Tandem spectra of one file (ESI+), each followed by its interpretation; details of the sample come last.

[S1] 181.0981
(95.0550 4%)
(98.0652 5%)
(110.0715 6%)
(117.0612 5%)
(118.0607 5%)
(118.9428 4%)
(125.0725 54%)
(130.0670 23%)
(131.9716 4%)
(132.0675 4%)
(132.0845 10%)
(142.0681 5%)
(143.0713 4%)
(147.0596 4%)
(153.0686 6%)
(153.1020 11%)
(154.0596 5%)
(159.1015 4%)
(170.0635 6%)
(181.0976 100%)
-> Tentative composition C7H18O3P+. This scan alone may not settle the call. RT 175 s.

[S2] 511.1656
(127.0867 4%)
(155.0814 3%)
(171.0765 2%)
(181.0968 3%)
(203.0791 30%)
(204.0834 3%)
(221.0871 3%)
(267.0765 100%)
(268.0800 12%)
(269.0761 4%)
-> Tentative composition C20H32N4NaO6S2+. Class: Carboxylic acids and derivatives. RT 177 s.
Peak formulas, by exact mass: 203.0791 C9H12N2NaO2+

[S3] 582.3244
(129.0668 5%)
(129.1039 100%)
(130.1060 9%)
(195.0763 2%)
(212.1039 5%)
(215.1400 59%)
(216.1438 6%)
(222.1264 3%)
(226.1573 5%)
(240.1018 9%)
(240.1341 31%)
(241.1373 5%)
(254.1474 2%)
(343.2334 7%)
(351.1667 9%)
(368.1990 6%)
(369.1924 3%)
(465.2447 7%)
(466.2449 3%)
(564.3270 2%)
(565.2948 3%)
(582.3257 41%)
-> C26H44N7O8+; most likely C26H43N7O8 as [M+H]+. No structure assigned. RT 181 s.

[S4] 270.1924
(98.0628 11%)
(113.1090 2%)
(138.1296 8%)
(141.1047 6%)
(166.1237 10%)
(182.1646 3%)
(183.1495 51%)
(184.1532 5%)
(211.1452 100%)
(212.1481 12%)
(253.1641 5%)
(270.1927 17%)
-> The ion is C12H24N5O2+. This scan alone may not settle the call. RT 183 s.

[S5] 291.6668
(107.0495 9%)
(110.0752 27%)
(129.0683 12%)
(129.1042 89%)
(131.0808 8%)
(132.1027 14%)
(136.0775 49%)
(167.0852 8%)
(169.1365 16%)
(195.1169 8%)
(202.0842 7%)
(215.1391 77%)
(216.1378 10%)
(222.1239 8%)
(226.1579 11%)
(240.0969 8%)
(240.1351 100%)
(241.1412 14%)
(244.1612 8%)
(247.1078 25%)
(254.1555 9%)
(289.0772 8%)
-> No formula scored well. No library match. RT 183 s.

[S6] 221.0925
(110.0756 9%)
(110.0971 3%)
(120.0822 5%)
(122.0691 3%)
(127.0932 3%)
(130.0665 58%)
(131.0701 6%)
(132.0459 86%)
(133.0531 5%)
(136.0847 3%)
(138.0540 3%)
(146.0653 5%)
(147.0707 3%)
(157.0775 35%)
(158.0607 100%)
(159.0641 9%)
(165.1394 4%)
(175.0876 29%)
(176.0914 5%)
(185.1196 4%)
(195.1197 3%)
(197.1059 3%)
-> The ion is C11H13N2O3+. This scan alone may not settle the call. RT 185 s.

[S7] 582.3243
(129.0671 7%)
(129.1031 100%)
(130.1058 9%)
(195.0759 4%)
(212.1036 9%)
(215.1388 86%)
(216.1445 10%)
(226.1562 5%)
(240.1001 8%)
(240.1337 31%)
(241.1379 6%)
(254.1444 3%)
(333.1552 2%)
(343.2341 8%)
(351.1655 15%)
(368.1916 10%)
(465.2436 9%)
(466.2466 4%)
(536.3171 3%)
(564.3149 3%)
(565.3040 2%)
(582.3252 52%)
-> C26H44N7O8+; most likely C26H43N7O8 as [M+H]+. No structure assigned. Class: Polypeptides. RT 186 s.
Peak formulas, by exact mass: 215.1388 C10H19N2O3+; 240.1001 C15H14NO2+; 240.1337 C11H18N3O3+; 351.1655 C16H23N4O5+; 368.1916 C16H26N5O5+; 465.2436 C21H33N6O6+; 582.3252 C26H44N7O8+ precursor

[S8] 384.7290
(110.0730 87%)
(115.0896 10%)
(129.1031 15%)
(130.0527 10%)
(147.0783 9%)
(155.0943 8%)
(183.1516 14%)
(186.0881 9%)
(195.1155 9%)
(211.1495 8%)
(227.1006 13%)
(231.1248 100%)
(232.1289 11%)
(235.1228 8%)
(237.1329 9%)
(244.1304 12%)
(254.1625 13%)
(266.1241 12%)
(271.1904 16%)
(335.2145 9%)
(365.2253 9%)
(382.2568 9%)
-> No formula scored well. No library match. RT 191 s.

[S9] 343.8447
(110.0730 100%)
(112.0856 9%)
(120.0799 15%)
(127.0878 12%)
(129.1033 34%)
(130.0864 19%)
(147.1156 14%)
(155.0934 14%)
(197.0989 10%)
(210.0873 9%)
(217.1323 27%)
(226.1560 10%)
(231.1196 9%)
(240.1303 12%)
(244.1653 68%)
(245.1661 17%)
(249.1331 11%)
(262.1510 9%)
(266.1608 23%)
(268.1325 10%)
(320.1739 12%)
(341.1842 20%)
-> Small ions: 130.0864 C6H12NO2+, 120.0799 C8H10N+. No formula scored well. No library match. RT 191 s.

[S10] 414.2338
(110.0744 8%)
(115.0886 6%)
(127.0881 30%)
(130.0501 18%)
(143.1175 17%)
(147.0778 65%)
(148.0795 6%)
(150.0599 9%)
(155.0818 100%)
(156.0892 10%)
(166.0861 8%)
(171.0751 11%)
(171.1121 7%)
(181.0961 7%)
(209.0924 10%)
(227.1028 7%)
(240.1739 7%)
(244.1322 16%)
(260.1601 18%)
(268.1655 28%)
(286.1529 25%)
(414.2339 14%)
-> [M+H]+ of C18H31N5O6; a weak lead is CC(C)CC(NC(=O)CNC(=O)C1CCCN1)C(=O)NC(CCC(N)=O)C(=O)O or something close to it. Class: Polypeptides. RT 194 s.
Structure candidates for C18H31N5O6 [M+H]+, most likely first: 0.19 CC(C)CC(NC(=O)CNC(=O)C1CCCN1)C(=O)NC(CCC(N)=O)C(=O)O; 0.05 CCC(C)C(NC(=O)CNC(=O)C1CCCN1)C(=O)NC(CCC(N)=O)C(=O)O (in silico); 0.76 not listed
Peak formulas, by exact mass: 130.0501 C5H8NO3+; 143.1175 C7H15N2O+; 147.0778 C8H9N3+•; 155.0818 C7H11N2O2+; 166.0861 C9H12NO2+; 171.0751 C7H11N2O3+; 171.1121 C8H15N2O2+; 181.0961 C9H13N2O2+; 209.0924 C10H13N2O3+; 227.1028 C10H15N2O4+; 244.1322 C15H18NO2+; 260.1601 C11H22N3O4+; 268.1655 C13H22N3O3+; 286.1529 C16H20N3O2+; 414.2339 C18H32N5O6+ precursor

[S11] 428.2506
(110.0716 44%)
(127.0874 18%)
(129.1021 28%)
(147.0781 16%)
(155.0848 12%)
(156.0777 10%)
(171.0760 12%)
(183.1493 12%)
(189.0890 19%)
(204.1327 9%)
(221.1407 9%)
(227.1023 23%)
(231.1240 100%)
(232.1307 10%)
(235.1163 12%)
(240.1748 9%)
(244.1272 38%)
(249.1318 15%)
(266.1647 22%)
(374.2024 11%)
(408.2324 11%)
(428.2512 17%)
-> Tentative composition C19H34N5O6+. The call may need more than this one scan. RT 198 s.
Peak formulas, by exact mass: 110.0716 C5H8N3+; 129.1021 C6H13N2O+; 147.0781 C8H9N3+•; 155.0848 C12H11+; 171.0760 C7H11N2O3+; 183.1493 C10H19N2O+; 189.0890 C10H11N3O+•; 204.1327 C8H18N3O3+; 227.1023 C10H15N2O4+; 231.1240 C12H15N4O+; 235.1163 C10H19O6+; 240.1748 C17H22N+; 244.1272 C10H18N3O4+; 249.1318 C11H21O6+; 266.1647 C17H20N3+; 374.2024 C15H28N5O6+ loss of C4H6; 428.2512 C19H34N5O6+ precursor

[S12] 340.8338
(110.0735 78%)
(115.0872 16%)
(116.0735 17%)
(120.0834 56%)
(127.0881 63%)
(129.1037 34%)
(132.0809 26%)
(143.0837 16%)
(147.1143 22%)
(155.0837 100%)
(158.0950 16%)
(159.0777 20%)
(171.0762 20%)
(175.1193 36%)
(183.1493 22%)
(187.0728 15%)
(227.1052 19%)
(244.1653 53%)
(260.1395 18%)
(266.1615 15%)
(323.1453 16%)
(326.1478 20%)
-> Small ions: 132.0809 C9H10N+, 115.0872 C5H11N2O+. No formula scored well. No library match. RT 203 s.

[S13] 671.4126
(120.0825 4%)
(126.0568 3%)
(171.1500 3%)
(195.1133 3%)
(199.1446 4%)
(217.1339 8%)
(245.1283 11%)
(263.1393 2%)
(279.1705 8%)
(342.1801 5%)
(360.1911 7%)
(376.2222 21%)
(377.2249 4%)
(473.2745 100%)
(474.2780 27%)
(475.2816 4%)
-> [M+H]+ of C35H54N6O7; a weak lead is CC(C)CC(NC(=O)C(Cc1ccccc1)NC(=O)C1CCCN1C(=O)C1CCCN1C(=O)C(NC(=O)C(N)C(C)C)C(C)C)C(=O)O or something close to it. Class: Polypeptides. RT 306 s.
Structure candidates for C35H54N6O7 [M+H]+, most likely first: 0.58 CC(C)CC(NC(=O)C(Cc1ccccc1)NC(=O)C1CCCN1C(=O)C1CCCN1C(=O)C(NC(=O)C(N)C(C)C)C(C)C)C(=O)O; 0.05 CCC(C)C(NC(=O)C(Cc1ccccc1)NC(=O)C1CCCN1C(=O)C1CCCN1C(=O)C(NC(=O)C(N)C(C)C)C(C)C)C(=O)O (in silico); 0.37 not listed
Peak formulas, by exact mass: 217.1339 C13H17N2O+; 245.1283 C14H17N2O2+; 279.1705 C15H23N2O3+; 342.1801 C19H24N3O3+; 360.1911 C19H26N3O4+; 376.2222 C20H30N3O4+; 473.2745 C25H37N4O5+

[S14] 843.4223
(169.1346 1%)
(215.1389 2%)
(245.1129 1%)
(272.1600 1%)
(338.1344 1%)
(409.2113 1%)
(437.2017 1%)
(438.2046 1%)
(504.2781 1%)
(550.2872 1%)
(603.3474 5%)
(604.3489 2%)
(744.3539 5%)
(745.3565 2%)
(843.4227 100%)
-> C38H60N8NaO12+; most likely C38H60N8O12 as [M+Na]+. No structure assigned. This ion alone may not settle the call. RT 329 s.

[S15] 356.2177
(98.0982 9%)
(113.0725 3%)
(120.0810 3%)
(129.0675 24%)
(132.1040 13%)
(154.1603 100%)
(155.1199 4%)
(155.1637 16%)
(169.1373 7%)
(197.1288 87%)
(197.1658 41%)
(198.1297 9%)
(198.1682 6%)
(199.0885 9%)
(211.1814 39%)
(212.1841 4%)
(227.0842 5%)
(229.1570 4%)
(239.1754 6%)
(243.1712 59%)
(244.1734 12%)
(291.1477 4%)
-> Tentative composition C17H30N3O5+. This scan alone may not settle the call. RT 335 s.

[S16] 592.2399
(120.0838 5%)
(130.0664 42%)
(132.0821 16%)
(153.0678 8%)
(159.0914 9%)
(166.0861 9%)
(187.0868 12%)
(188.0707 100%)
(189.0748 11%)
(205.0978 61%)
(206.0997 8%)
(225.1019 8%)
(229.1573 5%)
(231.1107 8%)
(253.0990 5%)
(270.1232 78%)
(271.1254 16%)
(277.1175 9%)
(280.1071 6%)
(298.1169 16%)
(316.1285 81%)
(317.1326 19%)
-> Tentative composition C30H34N5O8+. RT 339 s.
Structure candidates, most likely first: 0.06 O=C(O)CCC(NC(=O)C(Cc1c[nH]c2ccccc12)NC(=O)C1CCC(=O)N1)C(=O)NC(Cc1ccccc1)C(=O)O as [M+H]+ (in silico); 0.04 NC(CCC(=O)O)C(=O)NC(Cc1c[nH]c2ccccc12)C(=O)NC(CCC(=O)O)C(=O)NC(Cc1ccccc1)C(=O)O as [M+H-H2O]+ (in silico); 0.90 not listed
Peak formulas, by exact mass: 159.0914 C10H11N2+; 166.0861 C9H12NO2+; 187.0868 C11H11N2O+; 188.0707 C11H10NO2+; 205.0978 C11H13N2O2+; 225.1019 C14H13N2O+; 229.1573 C16H21O+; 253.0990 C20H13+; 270.1232 C15H16N3O2+; 277.1175 C14H17N2O4+; 280.1071 C16H14N3O2+; 298.1169 C16H16N3O3+; 316.1285 C16H18N3O4+

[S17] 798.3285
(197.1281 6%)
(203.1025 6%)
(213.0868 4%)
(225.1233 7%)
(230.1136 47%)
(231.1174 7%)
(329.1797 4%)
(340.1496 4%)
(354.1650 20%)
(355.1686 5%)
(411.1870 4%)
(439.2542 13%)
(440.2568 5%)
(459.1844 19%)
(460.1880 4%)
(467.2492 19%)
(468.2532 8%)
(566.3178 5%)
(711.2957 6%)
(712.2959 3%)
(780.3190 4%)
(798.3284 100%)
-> Tentative composition C35H49N7NaO13+. This ion alone may not settle the call. RT 347 s.
Peak formulas, by exact mass: 197.1281 C10H17N2O2+; 712.2959 C33H42N7O11+ loss of C2H7NaO2; 780.3190 C35H47N7NaO12+ loss of H2O; 798.3284 C35H49N7NaO13+ precursor

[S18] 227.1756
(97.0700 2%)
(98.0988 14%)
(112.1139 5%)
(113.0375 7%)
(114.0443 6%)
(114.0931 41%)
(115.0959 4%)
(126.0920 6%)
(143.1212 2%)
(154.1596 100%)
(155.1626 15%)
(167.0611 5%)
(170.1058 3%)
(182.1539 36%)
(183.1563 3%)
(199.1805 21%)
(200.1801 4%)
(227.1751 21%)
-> Losses from the precursor: CO to 199.1805, CH3NO to 182.1539. Small ions: 126.0920 C7H12NO+. No formula scored well. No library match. RT 348 s.

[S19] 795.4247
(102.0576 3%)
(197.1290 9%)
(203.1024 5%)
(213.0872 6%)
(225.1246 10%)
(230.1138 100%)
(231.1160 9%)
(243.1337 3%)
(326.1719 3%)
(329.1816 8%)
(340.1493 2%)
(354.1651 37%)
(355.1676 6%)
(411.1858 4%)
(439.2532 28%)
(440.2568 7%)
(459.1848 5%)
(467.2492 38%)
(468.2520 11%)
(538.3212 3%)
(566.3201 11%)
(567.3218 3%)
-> C36H59N8O12+; most likely C36H58N8O12 as [M+H]+. No structure assigned. RT 349 s.
Structure candidates for C36H58N8O12 [M+H]+, most likely first: 0.08 CCC(C)C(NC(=O)C(CCC(=O)O)NC(=O)C(CC(C)C)NC(=O)C1CCC(=O)N1)C(=O)NC(C(=O)N1CCCC1C(=O)NC(CC(N)=O)C(=O)O)C(C)C (in silico); 0.03 CCC(C)C(NC(=O)C1CCC(=O)N1)C(=O)NC(CCC(=O)O)C(=O)NC(C(=O)NC(C(=O)N1CCCC1C(=O)NC(CC(N)=O)C(=O)O)C(C)C)C(C)CC (in silico); 0.89 not listed
Peak formulas, by exact mass: 197.1290 C10H17N2O2+

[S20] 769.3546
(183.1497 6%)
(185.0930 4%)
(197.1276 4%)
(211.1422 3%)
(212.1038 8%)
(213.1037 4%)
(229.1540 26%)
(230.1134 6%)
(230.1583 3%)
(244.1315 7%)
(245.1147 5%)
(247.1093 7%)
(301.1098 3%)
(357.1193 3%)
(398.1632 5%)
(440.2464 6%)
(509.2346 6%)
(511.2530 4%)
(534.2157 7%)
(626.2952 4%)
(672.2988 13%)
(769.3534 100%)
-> C39H50N6NaO9+; most likely C39H50N6O9 as [M+Na]+. No structure assigned. This ion alone may not settle the call. RT 358 s.
Peak formulas, by exact mass: 183.1497 C10H19N2O+; 185.0930 C11H14NaO+; 197.1276 C10H17N2O2+; 212.1038 C12H15NNaO+; 229.1540 C11H21N2O3+; 247.1093 C16H16NaO+; 769.3534 C39H50N6NaO9+ precursor

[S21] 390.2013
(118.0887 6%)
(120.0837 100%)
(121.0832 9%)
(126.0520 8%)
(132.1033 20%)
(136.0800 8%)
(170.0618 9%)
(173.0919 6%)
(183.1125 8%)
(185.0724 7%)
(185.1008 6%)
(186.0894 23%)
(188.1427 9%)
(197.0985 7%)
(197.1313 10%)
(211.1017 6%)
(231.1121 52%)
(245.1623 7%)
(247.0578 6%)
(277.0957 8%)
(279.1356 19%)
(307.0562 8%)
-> Tentative composition C20H28N3O5+. RT 360 s.

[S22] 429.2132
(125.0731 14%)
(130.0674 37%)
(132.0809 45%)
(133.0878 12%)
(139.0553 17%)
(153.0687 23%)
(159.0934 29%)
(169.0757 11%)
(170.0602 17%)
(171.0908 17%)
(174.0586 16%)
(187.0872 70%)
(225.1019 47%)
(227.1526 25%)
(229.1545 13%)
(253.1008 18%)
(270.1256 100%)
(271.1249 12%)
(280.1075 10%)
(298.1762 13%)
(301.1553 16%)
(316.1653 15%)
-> C22H29N4O5+; most likely C22H28N4O5 as [M+H]+. No structure assigned. RT 364 s.
Structure candidates for C22H28N4O5 [M+H]+, most likely first: 0.08 CC(C)CC(NC(=O)C(Cc1c[nH]c2ccccc12)NC(=O)C1CCC(=O)N1)C(=O)O (in silico); 0.04 CCC(C)C(NC(=O)C(Cc1c[nH]c2ccccc12)NC(=O)C1CCC(=O)N1)C(=O)O (in silico); 0.88 not listed
Peak formulas, by exact mass: 132.0809 C9H10N+; 153.0687 C12H9+; 169.0757 C11H9N2+; 170.0602 C11H8NO+; 171.0908 C11H11N2+; 225.1019 C14H13N2O+; 227.1526 C15H19N2+; 229.1545 C11H21N2O3+; 253.1008 C20H13+; 270.1256 C20H16N+; 280.1075 C16H14N3O2+; 298.1762 C14H24N3O4+; 301.1553 C17H21N2O3+; 316.1653 C17H22N3O3+

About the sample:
Sample origin: Staphylococcus aureus
MS platform: maXis
Material: culture supernatant XAD16 extract
Treatment: monoculture
Strain: JE2
Medium: BHI liquid medium
Method: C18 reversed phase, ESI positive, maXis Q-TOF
Setting: anaerobic culture
Project: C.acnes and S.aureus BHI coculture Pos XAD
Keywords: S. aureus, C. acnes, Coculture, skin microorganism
